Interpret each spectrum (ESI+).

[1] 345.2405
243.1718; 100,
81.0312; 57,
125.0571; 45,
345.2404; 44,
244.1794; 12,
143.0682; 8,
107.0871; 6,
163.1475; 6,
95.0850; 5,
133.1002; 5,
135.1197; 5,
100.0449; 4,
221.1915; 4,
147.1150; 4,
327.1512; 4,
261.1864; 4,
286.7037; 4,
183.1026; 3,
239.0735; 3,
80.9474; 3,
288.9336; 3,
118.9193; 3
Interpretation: C20H34NaO3+; most likely C20H34O3 as [M+Na]+. No structure assigned. RT = 91 s.
Possible structures for C20H34O3 [M+Na]+ (probability): CC(C)CC(=O)OC1CC2(C)OC(C)(C)C1CC1C(C)CCC12: 0.11 | CC1=CCC2(C)CCC(O)(C(C)C)C2C(OC(=O)CC(C)C)C1: 0.05 | CCC(C)C(=O)OC(C)(C)C12CC3CC(C1)C(C(C)(C)O)(C3)C2: 0.04 | none of these: 0.80
Peak assignments: m/z 81.0312 C3H6NaO+ | m/z 95.0850 C7H11+ | m/z 125.0571 C5H10NaO2+ | m/z 133.1002 C10H13+ | m/z 143.0682 C5H12NaO3+ | m/z 163.1475 C12H19+ | m/z 243.1718 C15H24NaO+ | m/z 345.2404 precursor

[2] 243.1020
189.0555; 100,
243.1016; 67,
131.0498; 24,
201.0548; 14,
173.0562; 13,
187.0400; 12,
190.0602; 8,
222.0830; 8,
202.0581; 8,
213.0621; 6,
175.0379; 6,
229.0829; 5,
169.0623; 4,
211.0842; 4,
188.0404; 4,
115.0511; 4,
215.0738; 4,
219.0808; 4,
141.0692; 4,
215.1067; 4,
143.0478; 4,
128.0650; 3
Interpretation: Composition C15H15O3+; not identified further. A better scan would help confirm this. RT = 91 s.
Possible structures (probability): Auraptenol, C=C(C)C(O)Cc1c(OC)ccc2ccc(=O)oc12 as [M+H-H2O]+: 0.26 | Meranzin, COc1ccc2ccc(=O)oc2c1CC(O)C(C)(C)O as [M+H-2H2O]+: 0.05 | Micromarin F, COc1ccc2ccc(=O)oc2c1CC=C(C)CO as [M+H-H2O]+: 0.03 | none of these: 0.66
Peak assignments: m/z 131.0498 C9H7O+ | m/z 175.0379 C10H7O3+ loss of C5H8 | m/z 189.0555 C11H9O3+ loss of C4H6 | m/z 201.0548 C12H9O3+ loss of C3H6 | m/z 243.1016 precursor

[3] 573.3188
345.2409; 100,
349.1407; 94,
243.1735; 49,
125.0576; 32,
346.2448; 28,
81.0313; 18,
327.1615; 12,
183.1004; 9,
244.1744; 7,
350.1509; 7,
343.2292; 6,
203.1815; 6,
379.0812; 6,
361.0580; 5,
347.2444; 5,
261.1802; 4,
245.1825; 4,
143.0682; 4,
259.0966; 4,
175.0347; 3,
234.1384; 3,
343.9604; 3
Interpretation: Best ion formula, uncertain: C34H46NaO6+. RT = 91 s.
Peak assignments: m/z 81.0313 C3H6NaO+ | m/z 125.0576 C5H10NaO2+ | m/z 243.1735 C17H23O+ | m/z 347.2444 C18H35O6+ | m/z 349.1407 C20H22NaO4+

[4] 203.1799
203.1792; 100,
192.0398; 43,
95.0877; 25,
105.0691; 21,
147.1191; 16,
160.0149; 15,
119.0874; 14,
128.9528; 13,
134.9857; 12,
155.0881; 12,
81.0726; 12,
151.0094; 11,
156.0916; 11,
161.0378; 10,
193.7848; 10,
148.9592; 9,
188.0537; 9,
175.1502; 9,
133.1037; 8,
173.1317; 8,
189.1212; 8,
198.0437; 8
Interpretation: Composition C15H23+; not identified further. A better scan would help confirm this. Much of the strong signal is not assigned to this ion. RT = 92 s

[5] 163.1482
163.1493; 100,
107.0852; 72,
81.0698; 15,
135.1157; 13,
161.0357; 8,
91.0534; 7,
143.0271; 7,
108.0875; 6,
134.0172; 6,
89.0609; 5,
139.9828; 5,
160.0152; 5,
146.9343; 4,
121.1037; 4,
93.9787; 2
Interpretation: Composition C12H19+; not identified further. A better scan would help confirm this. RT = 92 s.
Peak assignments: m/z 81.0698 C6H9+ loss of C6H10 | m/z 91.0534 C7H7+ loss of C5H12 | m/z 107.0852 C8H11+ loss of C4H8 | m/z 163.1493 precursor

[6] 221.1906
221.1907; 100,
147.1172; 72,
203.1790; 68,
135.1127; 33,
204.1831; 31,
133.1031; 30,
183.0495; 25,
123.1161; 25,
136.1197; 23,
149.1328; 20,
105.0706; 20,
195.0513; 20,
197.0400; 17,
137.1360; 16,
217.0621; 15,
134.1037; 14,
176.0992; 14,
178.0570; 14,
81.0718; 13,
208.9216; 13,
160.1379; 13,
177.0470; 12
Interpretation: Composition C15H25O+; not identified further. RT = 92 s

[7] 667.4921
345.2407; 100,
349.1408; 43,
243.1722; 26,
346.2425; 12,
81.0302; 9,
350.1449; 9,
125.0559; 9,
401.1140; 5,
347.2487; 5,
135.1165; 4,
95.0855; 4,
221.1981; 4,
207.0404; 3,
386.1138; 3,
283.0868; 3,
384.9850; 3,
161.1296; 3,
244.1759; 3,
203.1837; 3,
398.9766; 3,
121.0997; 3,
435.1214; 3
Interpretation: Best ion formula, uncertain: C40H68NaO6+. RT = 92 s.
Peak assignments: m/z 81.0302 C3H6NaO+ | m/z 243.1722 C15H24NaO+

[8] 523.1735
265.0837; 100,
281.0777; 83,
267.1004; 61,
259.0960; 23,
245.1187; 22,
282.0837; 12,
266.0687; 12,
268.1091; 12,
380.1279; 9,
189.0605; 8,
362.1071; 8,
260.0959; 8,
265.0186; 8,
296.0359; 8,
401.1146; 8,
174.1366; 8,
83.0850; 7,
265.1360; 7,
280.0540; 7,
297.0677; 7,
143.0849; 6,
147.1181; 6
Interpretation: Fragments with one fitting formula: 143.0849 C11H11+, 83.0850 C6H11+. RT = 93 s

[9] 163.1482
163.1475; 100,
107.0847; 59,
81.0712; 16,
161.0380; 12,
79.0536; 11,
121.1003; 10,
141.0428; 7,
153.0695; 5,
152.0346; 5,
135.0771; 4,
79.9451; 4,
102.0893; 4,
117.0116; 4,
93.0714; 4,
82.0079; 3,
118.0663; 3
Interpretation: Composition C12H19+; not identified further. A better scan would help confirm this. RT = 93 s.
Peak assignments: m/z 79.0536 C6H7+ loss of C6H12 | m/z 107.0847 C8H11+ loss of C4H8 | m/z 121.1003 C9H13+ loss of C3H6 | m/z 163.1475 precursor

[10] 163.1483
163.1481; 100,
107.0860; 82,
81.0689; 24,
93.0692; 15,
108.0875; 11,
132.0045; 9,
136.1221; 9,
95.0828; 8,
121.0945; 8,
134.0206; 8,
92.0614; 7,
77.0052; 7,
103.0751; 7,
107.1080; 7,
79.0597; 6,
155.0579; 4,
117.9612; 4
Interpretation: Composition C12H19+; not identified further. A better scan would help confirm this. RT = 94 s.
Peak assignments: m/z 81.0689 C6H9+ loss of C6H10 | m/z 93.0692 C7H9+ loss of C5H10 | m/z 107.0860 C8H11+ loss of C4H8 | m/z 163.1481 precursor

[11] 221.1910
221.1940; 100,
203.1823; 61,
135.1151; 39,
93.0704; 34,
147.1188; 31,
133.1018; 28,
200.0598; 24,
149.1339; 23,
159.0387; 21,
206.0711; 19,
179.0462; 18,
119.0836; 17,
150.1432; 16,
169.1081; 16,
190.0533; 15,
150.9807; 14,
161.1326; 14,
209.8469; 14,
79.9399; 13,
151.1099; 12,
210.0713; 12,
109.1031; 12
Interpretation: Fragments with one fitting formula: 161.1326 C12H17+, 133.1018 C10H13+, 93.0704 C7H9+. RT = 95 s

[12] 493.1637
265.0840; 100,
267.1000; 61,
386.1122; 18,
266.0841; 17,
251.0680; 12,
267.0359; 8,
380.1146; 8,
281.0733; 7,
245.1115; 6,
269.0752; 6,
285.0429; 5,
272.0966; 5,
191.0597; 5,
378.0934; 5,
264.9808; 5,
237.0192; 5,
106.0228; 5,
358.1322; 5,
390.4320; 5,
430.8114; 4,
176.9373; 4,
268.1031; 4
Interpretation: Best ion formula, uncertain: C29H26NaO6+. A better scan would help confirm this. RT = 96 s.
Peak assignments: m/z 251.0680 C14H12NaO3+ | m/z 265.0840 C15H14NaO3+ | m/z 386.1122 C22H19NaO5+•

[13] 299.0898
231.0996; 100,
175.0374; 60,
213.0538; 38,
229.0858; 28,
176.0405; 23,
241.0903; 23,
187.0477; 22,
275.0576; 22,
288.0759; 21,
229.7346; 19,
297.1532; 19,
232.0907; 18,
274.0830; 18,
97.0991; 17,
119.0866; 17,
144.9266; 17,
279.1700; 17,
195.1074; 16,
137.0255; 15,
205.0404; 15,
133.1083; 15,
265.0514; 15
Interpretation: Best ion formula, uncertain: C15H16NaO5+. A better scan would help confirm this. Much of the strong signal is not assigned to this ion. RT = 96 s

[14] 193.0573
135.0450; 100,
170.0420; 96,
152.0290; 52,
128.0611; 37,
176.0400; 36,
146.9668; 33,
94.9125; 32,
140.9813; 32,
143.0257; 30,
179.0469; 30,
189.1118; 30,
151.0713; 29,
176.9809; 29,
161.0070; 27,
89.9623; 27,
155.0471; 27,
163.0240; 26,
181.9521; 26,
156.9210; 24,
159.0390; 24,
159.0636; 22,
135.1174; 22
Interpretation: No annotation. RT = 96 s

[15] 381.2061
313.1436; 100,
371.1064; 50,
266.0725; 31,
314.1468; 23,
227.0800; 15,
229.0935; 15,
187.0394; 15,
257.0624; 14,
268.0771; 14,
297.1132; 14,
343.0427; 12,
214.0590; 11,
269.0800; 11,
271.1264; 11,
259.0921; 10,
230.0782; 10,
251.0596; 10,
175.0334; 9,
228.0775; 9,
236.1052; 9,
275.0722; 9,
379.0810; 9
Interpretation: Best ion formula, uncertain: C24H29O4+. Much of the strong signal is not assigned to this ion. RT = 97 s

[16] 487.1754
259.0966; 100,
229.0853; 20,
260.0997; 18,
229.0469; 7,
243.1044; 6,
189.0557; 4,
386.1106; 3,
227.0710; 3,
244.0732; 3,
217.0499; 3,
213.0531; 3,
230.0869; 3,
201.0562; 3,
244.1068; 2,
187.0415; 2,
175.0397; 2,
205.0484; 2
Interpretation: Best ion formula, uncertain: C29H27O7+. This spectrum alone may not be enough to confirm it. RT = 99 s.
Peak assignments: m/z 229.0853 C14H13O3+ | m/z 259.0966 C15H15O4+

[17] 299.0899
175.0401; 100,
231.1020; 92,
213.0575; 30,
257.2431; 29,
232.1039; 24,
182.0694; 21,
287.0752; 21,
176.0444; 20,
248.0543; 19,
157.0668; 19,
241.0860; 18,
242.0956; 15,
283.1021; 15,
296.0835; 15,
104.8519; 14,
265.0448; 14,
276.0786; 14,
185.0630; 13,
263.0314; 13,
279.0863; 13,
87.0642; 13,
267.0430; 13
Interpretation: Best ion formula, uncertain: C15H16NaO5+. A better scan would help confirm this. RT = 100 s

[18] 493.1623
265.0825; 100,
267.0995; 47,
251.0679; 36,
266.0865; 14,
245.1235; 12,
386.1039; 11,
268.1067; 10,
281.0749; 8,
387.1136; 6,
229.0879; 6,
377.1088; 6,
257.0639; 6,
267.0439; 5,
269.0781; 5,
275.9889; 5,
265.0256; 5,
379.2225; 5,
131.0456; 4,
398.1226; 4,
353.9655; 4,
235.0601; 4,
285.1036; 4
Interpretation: Best ion formula, uncertain: C29H26NaO6+. RT = 100 s.
Peak assignments: m/z 251.0679 C14H12NaO3+ | m/z 265.0825 C15H14NaO3+ | m/z 267.0995 C15H16NaO3+ | m/z 268.1067 C15H17NaO3+• | m/z 269.0781 C14H14NaO4+

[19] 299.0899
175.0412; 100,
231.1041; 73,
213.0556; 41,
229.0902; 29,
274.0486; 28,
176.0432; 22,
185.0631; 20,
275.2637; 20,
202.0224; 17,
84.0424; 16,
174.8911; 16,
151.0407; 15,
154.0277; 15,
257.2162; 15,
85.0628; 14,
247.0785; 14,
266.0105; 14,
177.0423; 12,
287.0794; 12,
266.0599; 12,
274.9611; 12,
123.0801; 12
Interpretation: Best ion formula, uncertain: C15H16NaO5+. A better scan would help confirm this. Much of the strong signal is not assigned to this ion. RT = 101 s

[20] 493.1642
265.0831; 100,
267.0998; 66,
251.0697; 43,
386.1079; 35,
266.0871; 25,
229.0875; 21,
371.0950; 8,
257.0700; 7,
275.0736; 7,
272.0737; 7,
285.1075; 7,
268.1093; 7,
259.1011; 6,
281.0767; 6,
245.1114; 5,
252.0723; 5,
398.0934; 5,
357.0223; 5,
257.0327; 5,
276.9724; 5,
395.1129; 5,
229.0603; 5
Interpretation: C29H26NaO6+; most likely C29H26O6 as [M+Na]+. No structure assigned. A better scan would help confirm this. RT = 101 s.
Peak assignments: m/z 251.0697 C16H11O3+ | m/z 265.0831 C15H14NaO3+ | m/z 267.0998 C15H16NaO3+

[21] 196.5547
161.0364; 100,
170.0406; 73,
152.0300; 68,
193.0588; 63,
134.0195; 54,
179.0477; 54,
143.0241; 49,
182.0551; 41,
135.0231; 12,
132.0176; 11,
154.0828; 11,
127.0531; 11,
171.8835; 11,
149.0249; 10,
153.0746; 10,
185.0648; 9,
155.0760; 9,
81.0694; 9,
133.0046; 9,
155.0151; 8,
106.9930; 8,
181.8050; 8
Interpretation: Unassigned. RT = 101 s

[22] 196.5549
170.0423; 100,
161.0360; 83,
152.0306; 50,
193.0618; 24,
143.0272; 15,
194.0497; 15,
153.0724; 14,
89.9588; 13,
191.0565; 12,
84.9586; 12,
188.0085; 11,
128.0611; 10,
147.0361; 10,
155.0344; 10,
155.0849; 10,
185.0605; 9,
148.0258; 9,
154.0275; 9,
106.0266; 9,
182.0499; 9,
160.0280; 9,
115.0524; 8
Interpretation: No confident match or formula. RT = 102 s

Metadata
Instrument: maXis 4G
Study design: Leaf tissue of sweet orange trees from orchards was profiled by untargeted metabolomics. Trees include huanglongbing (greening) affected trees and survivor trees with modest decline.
Method: maXis 4G LC-MS
Run type: blank
Study: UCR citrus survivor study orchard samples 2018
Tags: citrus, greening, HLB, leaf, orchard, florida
